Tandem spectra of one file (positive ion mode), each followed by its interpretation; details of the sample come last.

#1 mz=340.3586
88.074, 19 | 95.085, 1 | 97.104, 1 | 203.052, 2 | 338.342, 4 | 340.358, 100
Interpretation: The ion is C22H46NO+. This scan alone may not settle the call. It comes off at 572 s.

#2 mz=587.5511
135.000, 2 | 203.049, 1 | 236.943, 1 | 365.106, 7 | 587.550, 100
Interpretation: The ion is C36H72N2NaO2+. Another ion of the same compound would help confirm this. It comes off at 590 s.

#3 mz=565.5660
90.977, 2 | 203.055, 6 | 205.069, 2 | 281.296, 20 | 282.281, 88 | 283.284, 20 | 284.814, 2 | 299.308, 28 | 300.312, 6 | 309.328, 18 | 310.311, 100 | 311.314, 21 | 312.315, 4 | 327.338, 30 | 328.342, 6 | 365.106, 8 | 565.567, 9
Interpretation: Ion formula probably C36H73N2O2+. This spectrum alone may not be enough to confirm it. It comes off at 591 s.

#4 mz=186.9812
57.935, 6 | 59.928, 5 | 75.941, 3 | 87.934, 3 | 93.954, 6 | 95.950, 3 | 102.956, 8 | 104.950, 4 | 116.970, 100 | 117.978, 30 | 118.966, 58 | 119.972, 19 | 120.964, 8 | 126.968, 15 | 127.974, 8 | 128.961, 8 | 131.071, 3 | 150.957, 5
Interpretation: Likely inorganic or metal-containing ion. It comes off at 647 s.

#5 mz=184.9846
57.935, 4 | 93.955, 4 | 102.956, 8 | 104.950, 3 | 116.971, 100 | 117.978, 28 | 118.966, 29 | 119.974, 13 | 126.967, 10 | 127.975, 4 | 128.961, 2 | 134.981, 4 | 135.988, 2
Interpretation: Likely inorganic or metal-containing ion. It comes off at 647 s.

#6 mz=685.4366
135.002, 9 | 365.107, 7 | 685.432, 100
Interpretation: Ion formula probably C42H63NaO4P+. Another ion of the same compound would help confirm this. It comes off at 683 s.

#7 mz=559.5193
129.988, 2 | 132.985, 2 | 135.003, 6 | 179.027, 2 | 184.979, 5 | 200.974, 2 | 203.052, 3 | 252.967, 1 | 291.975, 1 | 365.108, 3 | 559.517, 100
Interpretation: The ion is C34H68N2NaO2+. Another ion of the same compound would help confirm this. It comes off at 686 s.

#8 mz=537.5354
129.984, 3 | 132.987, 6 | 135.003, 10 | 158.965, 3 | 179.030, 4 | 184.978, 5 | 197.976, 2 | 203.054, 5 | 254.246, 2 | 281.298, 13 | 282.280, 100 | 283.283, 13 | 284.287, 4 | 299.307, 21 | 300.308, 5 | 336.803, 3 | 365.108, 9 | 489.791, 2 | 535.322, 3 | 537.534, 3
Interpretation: The ion is C34H69N2O2+. This scan alone may not settle the call. It comes off at 689 s.

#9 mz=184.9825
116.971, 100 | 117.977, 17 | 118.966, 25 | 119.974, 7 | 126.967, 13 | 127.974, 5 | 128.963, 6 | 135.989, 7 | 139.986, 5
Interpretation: Likely inorganic or metal-containing ion. It comes off at 694 s.

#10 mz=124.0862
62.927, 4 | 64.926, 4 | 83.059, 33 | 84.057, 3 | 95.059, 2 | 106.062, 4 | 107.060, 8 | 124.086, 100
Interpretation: Neutral losses: NH3 to 107.060. Low-mass fragments fit 107.060 C6H7N2+. It comes off at 728 s.

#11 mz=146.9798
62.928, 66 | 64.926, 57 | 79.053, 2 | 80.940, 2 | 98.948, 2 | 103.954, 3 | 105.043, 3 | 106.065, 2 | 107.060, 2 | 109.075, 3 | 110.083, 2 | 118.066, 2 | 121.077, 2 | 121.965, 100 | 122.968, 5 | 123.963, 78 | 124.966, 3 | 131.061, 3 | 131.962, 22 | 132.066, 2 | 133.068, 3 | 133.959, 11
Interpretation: Likely inorganic or metal-containing ion. It comes off at 729 s.

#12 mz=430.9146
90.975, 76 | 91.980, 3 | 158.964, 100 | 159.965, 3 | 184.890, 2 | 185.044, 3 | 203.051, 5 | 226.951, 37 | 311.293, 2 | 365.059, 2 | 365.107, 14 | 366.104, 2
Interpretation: Likely salt cluster ion: C6H6O12Na7+. It comes off at 729 s.

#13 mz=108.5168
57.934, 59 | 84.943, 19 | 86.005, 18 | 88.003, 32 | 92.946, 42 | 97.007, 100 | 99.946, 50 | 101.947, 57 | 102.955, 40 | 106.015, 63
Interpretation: Likely inorganic or metal-containing ion. This scan alone may not settle the call. It comes off at 733 s.

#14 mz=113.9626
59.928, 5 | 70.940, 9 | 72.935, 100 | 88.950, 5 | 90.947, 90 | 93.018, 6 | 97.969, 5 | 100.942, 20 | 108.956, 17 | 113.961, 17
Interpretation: Likely inorganic or metal-containing ion. It comes off at 742 s.

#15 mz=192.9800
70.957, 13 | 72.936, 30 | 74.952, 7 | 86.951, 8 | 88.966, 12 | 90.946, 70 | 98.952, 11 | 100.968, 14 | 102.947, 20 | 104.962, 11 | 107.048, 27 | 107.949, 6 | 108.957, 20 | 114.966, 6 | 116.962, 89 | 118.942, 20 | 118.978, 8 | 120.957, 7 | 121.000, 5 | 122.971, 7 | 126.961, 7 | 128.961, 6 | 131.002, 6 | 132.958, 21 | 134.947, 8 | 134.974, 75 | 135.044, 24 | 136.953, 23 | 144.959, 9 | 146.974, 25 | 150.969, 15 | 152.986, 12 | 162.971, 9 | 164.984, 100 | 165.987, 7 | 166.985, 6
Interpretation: Likely inorganic or metal-containing ion. It comes off at 743 s.

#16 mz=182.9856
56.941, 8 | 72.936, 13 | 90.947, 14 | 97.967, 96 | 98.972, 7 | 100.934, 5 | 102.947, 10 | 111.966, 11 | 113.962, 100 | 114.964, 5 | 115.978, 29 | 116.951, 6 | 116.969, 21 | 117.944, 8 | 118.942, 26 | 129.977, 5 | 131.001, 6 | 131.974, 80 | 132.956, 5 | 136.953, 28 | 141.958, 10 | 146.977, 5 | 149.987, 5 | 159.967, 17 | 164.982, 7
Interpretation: Likely inorganic or metal-containing ion. It comes off at 745 s.

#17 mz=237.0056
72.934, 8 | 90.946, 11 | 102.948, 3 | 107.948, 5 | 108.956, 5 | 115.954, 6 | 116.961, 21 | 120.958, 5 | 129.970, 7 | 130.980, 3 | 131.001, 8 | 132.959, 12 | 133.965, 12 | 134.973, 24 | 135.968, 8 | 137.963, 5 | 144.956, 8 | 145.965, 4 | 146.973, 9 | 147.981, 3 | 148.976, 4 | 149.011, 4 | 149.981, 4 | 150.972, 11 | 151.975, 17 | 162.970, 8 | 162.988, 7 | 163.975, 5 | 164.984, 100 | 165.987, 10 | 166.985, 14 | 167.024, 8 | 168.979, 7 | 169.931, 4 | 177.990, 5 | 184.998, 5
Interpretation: Likely inorganic or metal-containing ion. It comes off at 746 s.

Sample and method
Sample origin: Malus domestica
MS platform: maXis
Strain: Newtown Pippin
Method: maXis Impact, C18, positive
Extract: methanol-water (4:1)
Material: apple cider
